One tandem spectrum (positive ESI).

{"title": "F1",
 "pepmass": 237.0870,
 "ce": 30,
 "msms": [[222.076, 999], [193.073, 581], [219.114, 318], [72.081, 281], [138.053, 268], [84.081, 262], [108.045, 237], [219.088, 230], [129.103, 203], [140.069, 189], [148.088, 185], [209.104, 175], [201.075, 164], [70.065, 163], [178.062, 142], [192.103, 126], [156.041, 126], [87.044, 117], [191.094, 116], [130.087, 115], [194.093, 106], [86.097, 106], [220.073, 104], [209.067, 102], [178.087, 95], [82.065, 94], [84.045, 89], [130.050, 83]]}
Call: Neutral losses: C5H7NO3 to 108.045. Tentative composition C11H13N2O4+. A better scan would help confirm this.

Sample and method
Acquired on: Thermo Orbitrap Exploris 480
Study design: Fecal samples from ME/CFS patients and healthy controls were analysed with a fast targeted LC-MS method for bacterial indole derivatives of tryptophan degradation. The study asks whether indole diversity can separate patients from controls.
This injection: clinical group: ME/CFS patient; material: feces; extract: 50% methanol, C18 solid phase extraction; chromatography: Reversed phase; CORTECS UPLC T3 (50 x 2.1mm, 1.6um); condition: MECFS
Study: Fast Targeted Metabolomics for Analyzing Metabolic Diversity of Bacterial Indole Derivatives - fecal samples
